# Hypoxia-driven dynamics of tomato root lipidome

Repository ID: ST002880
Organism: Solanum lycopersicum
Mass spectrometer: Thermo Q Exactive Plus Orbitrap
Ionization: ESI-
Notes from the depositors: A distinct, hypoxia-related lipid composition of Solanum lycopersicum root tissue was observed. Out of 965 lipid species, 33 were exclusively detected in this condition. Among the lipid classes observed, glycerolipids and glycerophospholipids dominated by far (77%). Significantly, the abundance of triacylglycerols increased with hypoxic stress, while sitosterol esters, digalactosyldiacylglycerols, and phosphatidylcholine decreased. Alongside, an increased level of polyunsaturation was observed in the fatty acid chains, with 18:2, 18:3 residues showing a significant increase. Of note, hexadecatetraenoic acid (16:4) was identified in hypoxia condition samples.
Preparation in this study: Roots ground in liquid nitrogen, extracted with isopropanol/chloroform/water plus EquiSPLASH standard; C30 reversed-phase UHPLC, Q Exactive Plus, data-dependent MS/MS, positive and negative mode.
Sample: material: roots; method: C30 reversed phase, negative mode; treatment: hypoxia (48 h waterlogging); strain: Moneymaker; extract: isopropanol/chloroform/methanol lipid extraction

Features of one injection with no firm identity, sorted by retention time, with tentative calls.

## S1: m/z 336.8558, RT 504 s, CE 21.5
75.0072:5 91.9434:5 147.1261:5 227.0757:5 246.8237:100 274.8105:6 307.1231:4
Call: Reads as inorganic or metal-containing ion. Estimated probability 0.65.

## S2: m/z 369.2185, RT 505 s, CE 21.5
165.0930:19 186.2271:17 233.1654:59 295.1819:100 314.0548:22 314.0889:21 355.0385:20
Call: Best ion formula, uncertain: C22H29N2O3-. This scan alone may not settle the call. Estimated probability 0.79.
Annotated peaks: 165.0930: C10H13O2- | 233.1654: C14H21N2O- | 295.1819: C19H23N2O- (C3H6O2 lost)

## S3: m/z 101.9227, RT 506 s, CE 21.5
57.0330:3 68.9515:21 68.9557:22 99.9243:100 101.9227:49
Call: Reads as inorganic or metal-containing ion. Estimated probability 0.80. The spectrum may be mixed.

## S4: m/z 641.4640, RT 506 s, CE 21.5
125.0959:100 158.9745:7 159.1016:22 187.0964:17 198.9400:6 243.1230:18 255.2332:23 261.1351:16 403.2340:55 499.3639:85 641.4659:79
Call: Ion formula C36H65O9-; adduct and structure open. Class: Fatty Acyls. Estimated probability 0.98.
Annotated peaks: 159.1016: C8H15O3- | 243.1230: C12H19O5- | 255.2332: C16H31O2- | 261.1351: C12H21O6- | 403.2340: C20H35O8- | 499.3639: C28H51O7- | 641.4659: C36H65O9- (precursor)

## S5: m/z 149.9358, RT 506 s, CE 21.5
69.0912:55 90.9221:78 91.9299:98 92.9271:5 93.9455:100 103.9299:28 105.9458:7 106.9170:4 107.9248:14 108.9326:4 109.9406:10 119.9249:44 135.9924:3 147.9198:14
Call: Reads as inorganic or metal-containing ion. Estimated probability 0.80.

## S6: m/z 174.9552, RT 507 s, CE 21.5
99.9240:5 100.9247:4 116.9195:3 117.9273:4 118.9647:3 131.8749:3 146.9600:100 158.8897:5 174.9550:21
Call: Reads as inorganic or metal-containing ion. Estimated probability 0.80.

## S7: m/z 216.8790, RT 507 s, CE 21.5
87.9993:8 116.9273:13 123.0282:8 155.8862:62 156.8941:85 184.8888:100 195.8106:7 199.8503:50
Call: Reads as inorganic or metal-containing ion. Estimated probability 0.80.

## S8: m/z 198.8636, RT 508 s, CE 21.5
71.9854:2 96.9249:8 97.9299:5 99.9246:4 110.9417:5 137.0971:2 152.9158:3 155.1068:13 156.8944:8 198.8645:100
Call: Reads as inorganic or metal-containing ion. Estimated probability 0.80. The spectrum may be mixed.

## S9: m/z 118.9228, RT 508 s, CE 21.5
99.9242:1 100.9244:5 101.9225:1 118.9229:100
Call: Reads as inorganic or metal-containing ion. Estimated probability 0.80.

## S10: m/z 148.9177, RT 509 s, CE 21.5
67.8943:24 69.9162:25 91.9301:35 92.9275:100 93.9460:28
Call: Reads as inorganic or metal-containing ion. Estimated probability 0.65.

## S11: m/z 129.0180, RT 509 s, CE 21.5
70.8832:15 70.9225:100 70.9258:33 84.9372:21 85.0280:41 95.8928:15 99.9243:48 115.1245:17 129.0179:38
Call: Reads as inorganic or metal-containing ion. This scan alone may not settle the call. Estimated probability 0.78. The spectrum may be mixed.

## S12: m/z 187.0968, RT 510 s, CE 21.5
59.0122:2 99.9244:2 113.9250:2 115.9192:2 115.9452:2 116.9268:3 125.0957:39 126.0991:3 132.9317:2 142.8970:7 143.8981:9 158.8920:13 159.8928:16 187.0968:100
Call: Reads as inorganic or metal-containing ion. This scan alone may not settle the call. Estimated probability 0.78.

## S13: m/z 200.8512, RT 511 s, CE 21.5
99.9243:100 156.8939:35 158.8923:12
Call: Reads as inorganic or metal-containing ion. This scan alone may not settle the call. Estimated probability 0.78. The spectrum may be mixed.

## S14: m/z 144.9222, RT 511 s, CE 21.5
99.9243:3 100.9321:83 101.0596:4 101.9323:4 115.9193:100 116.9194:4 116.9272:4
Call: Reads as inorganic or metal-containing ion. Estimated probability 0.80.

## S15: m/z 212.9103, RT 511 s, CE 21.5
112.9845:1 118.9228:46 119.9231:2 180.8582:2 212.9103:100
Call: Reads as inorganic or metal-containing ion. Estimated probability 0.80.
